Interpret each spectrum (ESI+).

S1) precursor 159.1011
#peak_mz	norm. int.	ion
141.0904	999	C8H13O2+ (loss of H2O)
97.0638	288	C6H9O+ (loss of C2H6O2)
99.0790	90
130.0487	72
123.0221	60
142.0921	58
123.0746	55
114.0892	53
148.0506	51
90.9475	49
76.9997	45
137.0180	45
125.0003	43
Call: C8H15O3+; most likely C8H14O3 as [M+H]+. No structure assigned. This scan alone may not settle the call. Estimated probability 0.90. RT = 0.9 min

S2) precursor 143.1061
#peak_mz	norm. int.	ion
143.1059	999	C8H15O2+ (precursor)
125.0952	470	C8H13O+ (loss of H2O)
107.0832	152
97.1011	130	C7H13+ (loss of CH2O2)
126.1004	99
85.0632	86
110.0686	58
81.0686	45
125.0603	43
111.0291	35
116.0535	34
83.0847	31	C6H11+ (loss of C2H4O2)
97.0632	30
127.0497	28
108.0873	21
124.0469	21
Call: C8H15O2+; most likely C8H14O2 as [M+H]+. No structure assigned. This scan alone may not settle the call. Estimated probability 0.72. RT = 0.8 min.
Structure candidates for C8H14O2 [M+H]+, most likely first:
CCCC1CCCC(=O)O1: 0.25
gamma-Octanolactone, CCCCC1CCC(=O)O1: 0.07
4-butyl-2-methylidene-1,3-dioxolane, C=C1OCC(CCCC)O1: 0.05
something else: 0.63

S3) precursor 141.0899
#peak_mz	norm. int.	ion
97.0649	999	C6H9O+ (loss of C2H4O)
141.0907	444	C8H13O2+ (precursor)
123.0810	153	C8H11O+ (loss of H2O)
95.0848	146	C7H11+ (loss of CH2O2)
113.0967	112	C7H13O+ (loss of CO)
95.0465	91
98.0628	58
125.0225	58
107.0857	53
85.0628	44
108.0321	43
Call: Ion formula C8H13O2+; adduct and structure open. This scan alone may not settle the call. Estimated probability 0.94. RT = 1.0 min

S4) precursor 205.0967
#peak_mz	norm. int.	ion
188.0694	999	C11H10NO2+ (loss of NH3)
146.0558	202
169.0843	109
205.0976	108	C11H13N2O2+ (precursor)
144.0770	81
147.0630	78
189.0713	74
159.0792	73
118.0609	65
144.0461	53
132.0767	50
187.0930	44
202.0541	44
116.0507	41
158.0780	41
194.0928	41
141.0913	40
Call: C11H13N2O2+; most likely C11H12N2O2 as [M+H]+. No structure assigned. Estimated probability 0.90. RT = 0.8 min.
Structure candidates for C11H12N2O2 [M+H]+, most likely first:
Tryptophan, NC(Cc1c[nH]c2ccccc12)C(=O)O: 0.26
2-(1H-indol-3-ylmethylamino)acetic acid, O=C(O)CNCc1c[nH]c2ccccc12: 0.05
something else: 0.69

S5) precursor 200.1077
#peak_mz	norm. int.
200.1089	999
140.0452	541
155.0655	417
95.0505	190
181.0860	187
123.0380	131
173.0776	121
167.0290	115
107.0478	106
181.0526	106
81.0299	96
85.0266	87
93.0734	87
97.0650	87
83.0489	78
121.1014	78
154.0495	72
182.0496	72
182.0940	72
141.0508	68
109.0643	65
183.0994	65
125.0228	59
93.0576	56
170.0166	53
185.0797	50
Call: Small ions: 121.1014 C9H13+. RT = 0.9 min

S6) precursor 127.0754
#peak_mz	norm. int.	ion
127.0751	999	C7H11O2+ (precursor)
85.0279	445	C4H5O2+ (loss of C3H6)
109.0282	326
81.0686	239
85.0664	159
99.0797	147	C6H11O+ (loss of CO)
86.0715	100
83.0489	70	C5H7O+ (loss of C2H4O)
109.0697	67
81.0326	47	C5H5O+ (loss of C2H6O)
Call: Tentative composition C7H11O2+. Estimated probability 0.88. RT = 0.6 min.
Structure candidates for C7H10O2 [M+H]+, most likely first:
5-methylhex-4-ene-2,3-dione, CC(=O)C(=O)C=C(C)C: 0.18
something else: 0.82

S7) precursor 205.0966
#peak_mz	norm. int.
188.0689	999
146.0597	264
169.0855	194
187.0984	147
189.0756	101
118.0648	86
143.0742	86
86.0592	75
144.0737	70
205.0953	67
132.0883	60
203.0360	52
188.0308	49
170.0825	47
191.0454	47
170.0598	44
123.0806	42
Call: C11H13N2O2+; most likely C11H12N2O2 as [M+H]+. No structure assigned. RT = 0.8 min

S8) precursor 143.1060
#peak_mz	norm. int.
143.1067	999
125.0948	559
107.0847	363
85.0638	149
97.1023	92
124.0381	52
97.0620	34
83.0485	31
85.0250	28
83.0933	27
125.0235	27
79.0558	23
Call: Ion formula C8H15O2+; adduct and structure open. This scan alone may not settle the call. RT = 0.8 min

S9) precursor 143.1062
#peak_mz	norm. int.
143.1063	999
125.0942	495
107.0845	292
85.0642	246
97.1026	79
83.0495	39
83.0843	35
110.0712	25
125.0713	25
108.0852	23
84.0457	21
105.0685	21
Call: Ion formula C8H15O2+; adduct and structure open. This scan alone may not settle the call. RT = 0.8 min

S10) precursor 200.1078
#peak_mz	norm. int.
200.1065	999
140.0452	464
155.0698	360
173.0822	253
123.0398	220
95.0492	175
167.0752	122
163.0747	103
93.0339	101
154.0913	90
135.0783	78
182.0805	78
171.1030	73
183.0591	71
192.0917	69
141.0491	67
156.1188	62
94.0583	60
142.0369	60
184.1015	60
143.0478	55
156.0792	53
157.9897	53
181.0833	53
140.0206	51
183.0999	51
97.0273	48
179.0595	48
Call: Tentative composition C13H14NO+. This scan alone may not settle the call. RT = 0.9 min

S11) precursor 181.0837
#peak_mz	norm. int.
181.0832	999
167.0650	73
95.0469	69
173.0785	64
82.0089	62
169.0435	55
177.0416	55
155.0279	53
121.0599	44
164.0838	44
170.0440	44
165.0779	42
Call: Tentative composition C8H14NaO3+. This scan alone may not settle the call. RT = 0.9 min

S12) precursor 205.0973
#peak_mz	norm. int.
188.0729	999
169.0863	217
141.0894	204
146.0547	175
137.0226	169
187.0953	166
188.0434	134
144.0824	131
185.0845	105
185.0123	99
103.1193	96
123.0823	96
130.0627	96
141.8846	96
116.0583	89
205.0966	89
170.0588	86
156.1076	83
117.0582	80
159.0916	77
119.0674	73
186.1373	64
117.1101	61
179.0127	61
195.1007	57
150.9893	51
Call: C11H13N2O2+; most likely C11H12N2O2 as [M+H]+. No structure assigned. RT = 0.7 min

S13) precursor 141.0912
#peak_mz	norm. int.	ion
97.0644	999	C6H9O+ (loss of C2H4O)
141.0904	767	C8H13O2+ (precursor)
113.0975	150
125.0952	143
118.0447	121
123.0796	91	C8H11O+ (loss of H2O)
125.0230	81
127.0493	75
112.0719	57
128.0327	54
126.0476	52
120.0614	49
138.0484	48
95.0853	46	C7H11+ (loss of CH2O2)
139.0515	45
108.0322	41
Call: Ion formula C8H13O2+; adduct and structure open. This scan alone may not settle the call. Estimated probability 0.94. RT = 1.0 min

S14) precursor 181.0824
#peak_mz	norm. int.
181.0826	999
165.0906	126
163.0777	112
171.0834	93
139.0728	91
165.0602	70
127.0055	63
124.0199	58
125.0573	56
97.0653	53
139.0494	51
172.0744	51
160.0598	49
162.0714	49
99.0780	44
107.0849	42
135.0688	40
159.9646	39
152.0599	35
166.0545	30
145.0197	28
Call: Tentative composition C8H14NaO3+. This scan alone may not settle the call. RT = 1.0 min

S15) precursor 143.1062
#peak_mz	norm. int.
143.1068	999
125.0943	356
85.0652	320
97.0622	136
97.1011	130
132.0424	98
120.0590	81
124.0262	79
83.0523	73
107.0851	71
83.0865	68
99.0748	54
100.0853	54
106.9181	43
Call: Ion formula C8H15O2+; adduct and structure open. This scan alone may not settle the call. RT = 0.7 min
